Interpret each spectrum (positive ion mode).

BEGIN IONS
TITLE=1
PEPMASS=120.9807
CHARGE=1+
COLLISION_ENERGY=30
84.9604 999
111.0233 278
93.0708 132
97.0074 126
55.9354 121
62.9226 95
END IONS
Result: Reads as calcium adduct ion (CaC2H4NONa+). A better scan would help confirm this. Elutes at 1578 s.

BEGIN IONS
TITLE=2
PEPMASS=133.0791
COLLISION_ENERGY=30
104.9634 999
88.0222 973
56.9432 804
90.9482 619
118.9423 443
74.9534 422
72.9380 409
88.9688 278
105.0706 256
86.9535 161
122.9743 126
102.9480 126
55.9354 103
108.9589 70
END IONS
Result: Ion formula probably C5H13N2S+. Much of the strong signal is not assigned to this ion. The spectrum may be mixed. Elutes at 1574 s.

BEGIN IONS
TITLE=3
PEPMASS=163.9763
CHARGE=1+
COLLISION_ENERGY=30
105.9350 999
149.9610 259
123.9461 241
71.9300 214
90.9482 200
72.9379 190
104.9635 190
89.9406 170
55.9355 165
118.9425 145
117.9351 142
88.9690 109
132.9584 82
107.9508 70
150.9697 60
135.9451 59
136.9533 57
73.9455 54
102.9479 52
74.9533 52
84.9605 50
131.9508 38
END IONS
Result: Likely inorganic or metal-containing ion. Elutes at 1576 s.

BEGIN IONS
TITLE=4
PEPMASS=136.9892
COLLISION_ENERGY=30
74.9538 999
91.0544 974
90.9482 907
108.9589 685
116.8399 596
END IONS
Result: Likely inorganic or metal-containing ion. Elutes at 1584 s.

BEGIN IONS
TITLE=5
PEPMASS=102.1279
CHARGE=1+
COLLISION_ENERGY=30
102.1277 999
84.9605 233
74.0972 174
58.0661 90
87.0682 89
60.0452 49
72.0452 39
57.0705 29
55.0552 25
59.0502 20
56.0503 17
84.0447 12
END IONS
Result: Ion formula probably C6H16N+. Elutes at 1573 s.

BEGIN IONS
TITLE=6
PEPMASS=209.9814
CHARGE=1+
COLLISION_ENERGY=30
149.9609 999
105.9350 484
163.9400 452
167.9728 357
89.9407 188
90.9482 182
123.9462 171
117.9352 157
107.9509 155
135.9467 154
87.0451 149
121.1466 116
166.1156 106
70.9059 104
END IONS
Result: Likely inorganic or metal-containing ion. Elutes at 1581 s.

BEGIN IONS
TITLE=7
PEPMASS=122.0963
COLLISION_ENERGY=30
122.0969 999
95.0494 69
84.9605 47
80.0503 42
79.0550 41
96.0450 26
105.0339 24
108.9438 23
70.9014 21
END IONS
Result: Composition C8H12N+; not identified further. A better scan would help confirm this. Elutes at 1587 s.

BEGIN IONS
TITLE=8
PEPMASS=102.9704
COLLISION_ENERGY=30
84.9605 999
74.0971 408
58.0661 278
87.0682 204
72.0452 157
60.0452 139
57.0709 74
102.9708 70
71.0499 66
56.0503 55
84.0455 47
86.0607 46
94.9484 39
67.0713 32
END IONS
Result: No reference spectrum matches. No formula scored well. Precursor loses H2O to 84.9605. Elutes at 1573 s.

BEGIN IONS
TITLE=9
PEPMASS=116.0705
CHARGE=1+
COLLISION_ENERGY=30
88.0763 999 C4H10NO+ loss of CO
72.0452 949 C3H6NO+ loss of C2H4O
70.0662 732 C4H8N+ loss of CH2O2
116.0710 728 precursor
84.9605 547
84.0453 383 C4H6NO+ loss of CH4O
56.0507 154 C3H6N+ loss of C2H4O2
71.0499 117 C4H7O+ loss of CH3NO
69.0707 99
66.9122 59
END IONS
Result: Likely formula C5H9NO2 ([M+H]+, ion C5H10NO2+). Elutes at 1575 s.

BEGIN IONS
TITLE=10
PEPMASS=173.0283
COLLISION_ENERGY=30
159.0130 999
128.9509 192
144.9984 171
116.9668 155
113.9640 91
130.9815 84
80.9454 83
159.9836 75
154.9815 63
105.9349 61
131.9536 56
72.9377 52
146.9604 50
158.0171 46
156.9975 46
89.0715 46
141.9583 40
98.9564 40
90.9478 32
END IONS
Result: Likely inorganic or metal-containing ion. Elutes at 1581 s.

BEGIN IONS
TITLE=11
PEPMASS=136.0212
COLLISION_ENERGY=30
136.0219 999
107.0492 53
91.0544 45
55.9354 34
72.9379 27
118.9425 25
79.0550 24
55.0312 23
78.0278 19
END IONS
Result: Composition C7H6NS+; not identified further. A better scan would help confirm this. Elutes at 1588 s.

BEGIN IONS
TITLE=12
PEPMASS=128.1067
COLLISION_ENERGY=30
83.0862 999 C6H11+ loss of CH3NO
82.0657 769 C5H8N+ loss of C2H6O
84.0447 324 C4H6NO+ loss of C3H8
70.0919 307
END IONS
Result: Likely formula C7H13NO ([M+H]+, ion C7H14NO+). Elutes at 1576 s.
Chance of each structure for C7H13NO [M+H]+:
  N-Cyclohexylformamide, O=CNC1CCCCC1 (0.42)
  Cyclohexanecarboxamide, NC(=O)C1CCCCC1 (0.23)
  other (0.35)

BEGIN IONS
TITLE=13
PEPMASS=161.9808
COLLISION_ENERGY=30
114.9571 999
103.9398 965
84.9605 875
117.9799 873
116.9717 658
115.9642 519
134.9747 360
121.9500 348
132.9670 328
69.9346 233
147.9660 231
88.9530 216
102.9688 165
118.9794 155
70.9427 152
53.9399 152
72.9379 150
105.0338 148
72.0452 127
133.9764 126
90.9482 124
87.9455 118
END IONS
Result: Likely inorganic or metal-containing ion. Elutes at 1577 s.

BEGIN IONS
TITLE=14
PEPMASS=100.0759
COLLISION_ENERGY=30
100.0760 999 precursor
83.0862 117
55.0553 103 C4H7+ loss of CH3NO
71.0499 36 C4H7O+ loss of CH3N
58.0295 31 C2H4NO+ loss of C3H6
56.0503 23 C3H6N+ loss of C2H4O
72.0452 21 C3H6NO+ loss of C2H4
69.0342 20 C4H5O+ loss of CH5N
81.0707 14
END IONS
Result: Ion formula probably C5H10NO+. Elutes at 1574 s.

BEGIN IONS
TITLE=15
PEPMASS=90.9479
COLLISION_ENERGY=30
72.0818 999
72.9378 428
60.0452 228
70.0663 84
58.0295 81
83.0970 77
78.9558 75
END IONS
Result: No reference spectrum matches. No formula scored well. Precursor loses H2O to 72.9378. Elutes at 1580 s.

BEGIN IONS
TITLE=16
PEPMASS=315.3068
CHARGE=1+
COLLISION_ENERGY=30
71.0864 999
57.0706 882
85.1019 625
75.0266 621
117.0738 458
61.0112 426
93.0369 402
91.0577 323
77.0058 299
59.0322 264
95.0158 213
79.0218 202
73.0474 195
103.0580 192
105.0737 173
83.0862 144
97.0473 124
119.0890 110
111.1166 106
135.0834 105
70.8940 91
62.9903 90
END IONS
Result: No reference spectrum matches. No formula scored well. Fragments with one fitting formula: 85.1019 C6H13+, 83.0862 C6H11+, 57.0706 C4H9+. Elutes at 1577 s.

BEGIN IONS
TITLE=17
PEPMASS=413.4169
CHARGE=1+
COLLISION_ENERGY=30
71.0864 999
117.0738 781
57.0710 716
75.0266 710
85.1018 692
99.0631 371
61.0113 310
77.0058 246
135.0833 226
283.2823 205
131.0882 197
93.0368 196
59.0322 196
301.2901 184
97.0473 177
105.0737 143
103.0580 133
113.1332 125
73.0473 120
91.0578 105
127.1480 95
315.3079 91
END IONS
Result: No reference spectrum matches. No formula scored well. Fragments with one fitting formula: 113.1332 C8H17+, 85.1018 C6H13+. Elutes at 1578 s.

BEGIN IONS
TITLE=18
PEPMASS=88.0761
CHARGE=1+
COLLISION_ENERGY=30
88.0763 999 precursor
70.0657 249 C4H8N+ loss of H2O
72.9988 28
56.0502 10
END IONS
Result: Composition C4H10NO+; not identified further. Elutes at 1588 s.
Chance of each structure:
  Diethanolamine, OCCNCCO as [M+H-H2O]+ (0.28)
  1,2-dimethylaziridin-2-ol, CN1CC1(C)O as [M+H]+ (0.05)
  2-(1-Aziridinyl)ethanol, OCCN1CC1 as [M+H]+ (0.04)
  other (0.63)

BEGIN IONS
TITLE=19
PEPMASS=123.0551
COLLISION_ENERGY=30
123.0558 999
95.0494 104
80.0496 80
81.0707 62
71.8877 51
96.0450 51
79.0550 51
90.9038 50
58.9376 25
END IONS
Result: Composition C6H7N2O+; not identified further. Elutes at 1584 s.

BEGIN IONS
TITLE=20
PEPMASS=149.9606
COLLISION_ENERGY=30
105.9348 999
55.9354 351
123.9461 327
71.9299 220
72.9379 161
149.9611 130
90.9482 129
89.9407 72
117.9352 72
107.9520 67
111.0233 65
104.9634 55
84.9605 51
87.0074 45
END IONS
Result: Likely inorganic or metal-containing ion. Elutes at 1577 s.

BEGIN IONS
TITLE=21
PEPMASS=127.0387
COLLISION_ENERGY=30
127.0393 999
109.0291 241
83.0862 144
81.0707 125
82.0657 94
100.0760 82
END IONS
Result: Ion formula probably C6H7O3+. Elutes at 1582 s.

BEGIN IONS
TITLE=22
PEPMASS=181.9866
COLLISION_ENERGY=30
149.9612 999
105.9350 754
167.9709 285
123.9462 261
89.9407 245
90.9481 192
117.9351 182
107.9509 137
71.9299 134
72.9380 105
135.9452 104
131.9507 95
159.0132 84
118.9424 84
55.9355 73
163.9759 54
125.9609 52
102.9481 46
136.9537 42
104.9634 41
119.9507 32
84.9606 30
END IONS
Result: Likely inorganic or metal-containing ion. Elutes at 1583 s.

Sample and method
Organism: Homo sapiens
MS platform: Agilent 6545 QTOF
This injection: strain: MDA-MB-231; genotype: KDM2B knockdown (shKDM2B); extract: 80% methanol; material: breast cancer cells; chromatography: Reversed phase; Agilent InfityLab Poroshell 120 SB-C18 (100 x 2.1mm, 2.7um)
Title: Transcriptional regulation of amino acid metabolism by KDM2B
